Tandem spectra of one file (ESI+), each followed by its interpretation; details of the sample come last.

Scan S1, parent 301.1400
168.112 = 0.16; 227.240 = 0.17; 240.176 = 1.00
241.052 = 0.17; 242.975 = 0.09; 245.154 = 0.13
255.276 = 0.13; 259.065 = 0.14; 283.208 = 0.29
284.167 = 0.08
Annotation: The ion is C16H22NaO4+. This ion alone may not settle the call. Eluted at 622 s.

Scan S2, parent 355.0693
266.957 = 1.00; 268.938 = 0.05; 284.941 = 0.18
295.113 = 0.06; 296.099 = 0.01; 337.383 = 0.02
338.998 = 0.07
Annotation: Reads as siloxane background ion. This scan alone may not settle the call. Eluted at 517 s.

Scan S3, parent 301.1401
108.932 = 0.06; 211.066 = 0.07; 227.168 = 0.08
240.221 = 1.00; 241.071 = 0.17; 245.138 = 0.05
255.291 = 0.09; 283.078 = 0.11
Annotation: Ion formula probably C16H22NaO4+. This scan alone may not settle the call. Eluted at 597 s.

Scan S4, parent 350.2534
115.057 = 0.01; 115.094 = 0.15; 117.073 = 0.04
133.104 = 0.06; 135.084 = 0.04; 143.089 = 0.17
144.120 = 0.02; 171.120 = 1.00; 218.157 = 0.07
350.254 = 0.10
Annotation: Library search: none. Formula candidates: C21H36NOS+ (82% of fragment height). Eluted at 455 s.

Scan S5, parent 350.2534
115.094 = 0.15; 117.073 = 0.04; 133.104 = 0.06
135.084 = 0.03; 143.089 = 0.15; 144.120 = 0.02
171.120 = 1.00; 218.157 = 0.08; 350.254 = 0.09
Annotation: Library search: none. Formula candidates: C21H36NOS+ (81% of fragment height). Eluted at 558 s.

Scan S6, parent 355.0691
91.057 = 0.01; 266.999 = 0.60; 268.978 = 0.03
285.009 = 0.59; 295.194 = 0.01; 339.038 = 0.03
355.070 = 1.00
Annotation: Reads as siloxane background ion. Eluted at 473 s.

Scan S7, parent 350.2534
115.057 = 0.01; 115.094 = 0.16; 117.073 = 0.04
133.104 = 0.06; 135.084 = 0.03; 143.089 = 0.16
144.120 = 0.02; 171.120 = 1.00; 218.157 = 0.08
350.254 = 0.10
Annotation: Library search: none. Formula candidates: C21H36NOS+ (82% of fragment height). The first would be C21H35NOS as [M+H]+. If C21H36NOS+: fragments: 218.157 C11H24NOS+, 171.120 C10H19S+, 143.089 C8H15S+, 133.104 C7H17S+, 117.073 C6H13S+. Eluted at 540 s.

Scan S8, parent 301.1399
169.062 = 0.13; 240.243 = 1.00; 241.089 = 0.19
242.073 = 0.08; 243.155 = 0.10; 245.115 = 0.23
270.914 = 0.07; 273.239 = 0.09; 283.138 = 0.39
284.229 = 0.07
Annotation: The ion is C16H22NaO4+. This ion alone may not settle the call. Eluted at 493 s.

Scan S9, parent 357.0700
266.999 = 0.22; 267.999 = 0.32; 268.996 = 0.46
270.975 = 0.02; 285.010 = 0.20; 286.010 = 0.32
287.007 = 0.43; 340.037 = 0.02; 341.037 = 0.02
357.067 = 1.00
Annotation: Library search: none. Formula candidates: C15H12F3N2O5+ (91% of fragment height); C21H13N2O2S+ (91% of fragment height). Eluted at 523 s.

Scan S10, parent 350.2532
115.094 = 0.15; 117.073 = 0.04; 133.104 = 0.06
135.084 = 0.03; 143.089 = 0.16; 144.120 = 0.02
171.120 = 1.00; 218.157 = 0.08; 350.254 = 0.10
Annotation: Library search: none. Formula candidates: C21H36NOS+ (81% of fragment height). Eluted at 513 s.

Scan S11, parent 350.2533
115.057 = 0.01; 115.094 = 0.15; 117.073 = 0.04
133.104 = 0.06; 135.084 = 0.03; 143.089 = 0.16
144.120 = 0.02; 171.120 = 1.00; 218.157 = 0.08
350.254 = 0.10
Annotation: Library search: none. Formula candidates: C21H36NOS+ (82% of fragment height). The first would be C21H35NOS as [M+H]+. If C21H36NOS+: assigned ions: 218.157 C11H24NOS+, 171.120 C10H19S+, 143.089 C8H15S+, 133.104 C7H17S+, 117.073 C6H13S+. Eluted at 464 s.

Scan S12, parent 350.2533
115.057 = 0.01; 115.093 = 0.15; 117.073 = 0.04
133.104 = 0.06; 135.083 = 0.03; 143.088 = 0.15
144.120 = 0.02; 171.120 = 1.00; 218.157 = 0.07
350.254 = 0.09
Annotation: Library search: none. Formula candidates: C21H36NOS+ (82% of fragment height). Eluted at 598 s.

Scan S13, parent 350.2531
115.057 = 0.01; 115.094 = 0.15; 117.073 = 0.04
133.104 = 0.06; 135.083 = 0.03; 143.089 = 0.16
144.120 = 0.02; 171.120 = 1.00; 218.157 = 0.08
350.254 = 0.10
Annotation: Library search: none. Formula candidates: C21H36NOS+ (82% of fragment height). The first would be C21H35NOS as [M+H]+. If C21H36NOS+: peaks explained: 218.157 C11H24NOS+, 171.120 C10H19S+, 143.089 C8H15S+, 133.104 C7H17S+. Eluted at 474 s.

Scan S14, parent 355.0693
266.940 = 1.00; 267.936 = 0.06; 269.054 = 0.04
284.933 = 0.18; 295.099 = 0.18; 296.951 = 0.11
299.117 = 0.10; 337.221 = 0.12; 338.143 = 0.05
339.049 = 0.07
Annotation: Reads as siloxane background ion. This scan alone may not settle the call. Eluted at 626 s.

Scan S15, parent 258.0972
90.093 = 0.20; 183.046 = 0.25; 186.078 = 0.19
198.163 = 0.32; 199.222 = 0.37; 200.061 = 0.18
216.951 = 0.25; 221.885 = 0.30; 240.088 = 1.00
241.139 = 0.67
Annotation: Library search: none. Formula: undetermined. Losses from the precursor: H2O to 240.088. By mass alone: 90.093 C4H12NO+. Eluted at 595 s.

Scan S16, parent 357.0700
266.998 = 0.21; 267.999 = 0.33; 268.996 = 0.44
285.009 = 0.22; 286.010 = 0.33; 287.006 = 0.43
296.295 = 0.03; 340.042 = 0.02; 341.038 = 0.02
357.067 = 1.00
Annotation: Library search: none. Formula candidates: C13H17N4O4S2+ (91% of fragment height); C12H13N4O9+ (91% of fragment height). Eluted at 478 s.

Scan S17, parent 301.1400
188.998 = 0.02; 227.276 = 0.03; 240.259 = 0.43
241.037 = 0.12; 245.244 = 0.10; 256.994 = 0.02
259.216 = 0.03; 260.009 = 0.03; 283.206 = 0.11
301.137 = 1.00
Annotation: The ion is C16H22NaO4+. This ion alone may not settle the call. Eluted at 467 s.

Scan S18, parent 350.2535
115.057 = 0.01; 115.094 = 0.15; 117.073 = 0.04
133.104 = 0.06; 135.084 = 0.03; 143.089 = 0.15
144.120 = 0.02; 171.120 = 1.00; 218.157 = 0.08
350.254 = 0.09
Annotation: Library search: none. Formula candidates: C21H36NOS+ (82% of fragment height). Eluted at 589 s.

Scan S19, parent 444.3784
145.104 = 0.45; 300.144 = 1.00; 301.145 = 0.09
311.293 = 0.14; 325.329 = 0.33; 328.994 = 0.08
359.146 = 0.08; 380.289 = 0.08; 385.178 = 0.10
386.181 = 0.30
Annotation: Ion formula probably C24H50N3O4+. This scan alone may not settle the call. Eluted at 593 s.

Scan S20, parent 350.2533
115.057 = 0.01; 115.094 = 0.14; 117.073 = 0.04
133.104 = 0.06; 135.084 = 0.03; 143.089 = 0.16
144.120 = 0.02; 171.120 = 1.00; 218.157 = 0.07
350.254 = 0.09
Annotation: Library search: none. Formula candidates: C21H36NOS+ (82% of fragment height). The first would be C21H35NOS as [M+H]+. If C21H36NOS+: assigned ions: 218.157 C11H24NOS+, 171.120 C10H19S+, 143.089 C8H15S+, 133.104 C7H17S+. Eluted at 633 s.

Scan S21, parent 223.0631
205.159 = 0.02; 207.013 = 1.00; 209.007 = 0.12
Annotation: Reads as siloxane background ion. This scan alone may not settle the call. Eluted at 617 s.

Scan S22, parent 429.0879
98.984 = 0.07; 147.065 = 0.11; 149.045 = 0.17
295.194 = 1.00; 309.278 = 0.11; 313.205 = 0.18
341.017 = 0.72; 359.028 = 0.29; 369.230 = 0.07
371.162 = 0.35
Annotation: Reads as siloxane background ion. Eluted at 575 s.

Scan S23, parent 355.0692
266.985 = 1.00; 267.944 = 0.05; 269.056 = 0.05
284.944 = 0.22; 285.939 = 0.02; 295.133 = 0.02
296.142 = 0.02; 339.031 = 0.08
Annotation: Reads as siloxane background ion. This scan alone may not settle the call. Eluted at 526 s.

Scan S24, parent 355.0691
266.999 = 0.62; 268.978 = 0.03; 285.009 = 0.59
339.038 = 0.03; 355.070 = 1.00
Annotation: Reads as siloxane background ion. Eluted at 613 s.

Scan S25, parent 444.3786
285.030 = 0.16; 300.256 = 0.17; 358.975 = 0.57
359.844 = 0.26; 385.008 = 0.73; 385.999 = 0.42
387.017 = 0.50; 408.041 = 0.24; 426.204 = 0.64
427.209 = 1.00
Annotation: Ion formula probably C24H50N3O4+. This scan alone may not settle the call. Much of the strong signal is not assigned to this ion. Eluted at 586 s.

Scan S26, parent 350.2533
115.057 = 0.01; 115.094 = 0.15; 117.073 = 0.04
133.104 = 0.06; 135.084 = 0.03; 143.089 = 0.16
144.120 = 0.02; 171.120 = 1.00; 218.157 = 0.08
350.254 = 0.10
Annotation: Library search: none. Formula candidates: C21H36NOS+ (82% of fragment height). The first would be C21H35NOS as [M+H]+. If C21H36NOS+: assigned ions: 218.157 C11H24NOS+, 171.120 C10H19S+, 143.089 C8H15S+, 133.104 C7H17S+. Eluted at 483 s.

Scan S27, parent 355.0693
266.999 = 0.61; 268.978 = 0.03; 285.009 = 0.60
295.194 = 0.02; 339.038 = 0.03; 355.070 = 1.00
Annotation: Reads as siloxane background ion. Eluted at 517 s.

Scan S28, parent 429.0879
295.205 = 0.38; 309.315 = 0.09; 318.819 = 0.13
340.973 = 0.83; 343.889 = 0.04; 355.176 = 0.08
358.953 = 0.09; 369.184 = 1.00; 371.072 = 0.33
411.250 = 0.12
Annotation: Reads as siloxane background ion. This scan alone may not settle the call. Eluted at 576 s.

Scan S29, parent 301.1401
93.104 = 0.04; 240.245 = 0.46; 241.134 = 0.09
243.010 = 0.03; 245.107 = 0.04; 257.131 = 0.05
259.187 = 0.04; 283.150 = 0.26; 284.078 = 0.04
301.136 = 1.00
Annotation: Ion formula probably C16H22NaO4+. This ion alone may not settle the call. Eluted at 567 s.

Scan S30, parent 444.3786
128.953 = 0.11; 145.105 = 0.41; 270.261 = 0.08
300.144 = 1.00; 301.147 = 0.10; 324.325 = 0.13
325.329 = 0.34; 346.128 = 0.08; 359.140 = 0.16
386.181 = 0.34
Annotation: Ion formula probably C24H50N3O4+. This scan alone may not settle the call. Eluted at 585 s.

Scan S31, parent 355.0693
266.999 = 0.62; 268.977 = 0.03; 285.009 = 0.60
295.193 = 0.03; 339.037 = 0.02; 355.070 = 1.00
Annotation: Reads as siloxane background ion. Eluted at 625 s.

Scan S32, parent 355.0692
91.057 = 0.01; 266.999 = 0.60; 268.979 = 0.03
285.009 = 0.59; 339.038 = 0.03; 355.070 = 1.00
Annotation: Reads as siloxane background ion. Eluted at 526 s.

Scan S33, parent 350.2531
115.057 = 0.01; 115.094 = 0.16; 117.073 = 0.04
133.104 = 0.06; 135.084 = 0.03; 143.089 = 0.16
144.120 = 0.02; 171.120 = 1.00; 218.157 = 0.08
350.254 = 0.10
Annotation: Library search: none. Formula candidates: C21H36NOS+ (82% of fragment height). The first would be C21H35NOS as [M+H]+. If C21H36NOS+: fragments: 218.157 C11H24NOS+, 171.120 C10H19S+, 143.089 C8H15S+, 133.104 C7H17S+, 117.073 C6H13S+. Eluted at 503 s.

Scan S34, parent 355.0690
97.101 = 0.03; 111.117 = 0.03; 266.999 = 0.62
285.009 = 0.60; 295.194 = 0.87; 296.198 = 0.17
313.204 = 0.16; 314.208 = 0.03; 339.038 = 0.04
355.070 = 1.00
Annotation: Reads as siloxane background ion. Eluted at 536 s.

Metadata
MS platform: LTQ Velos ETD
This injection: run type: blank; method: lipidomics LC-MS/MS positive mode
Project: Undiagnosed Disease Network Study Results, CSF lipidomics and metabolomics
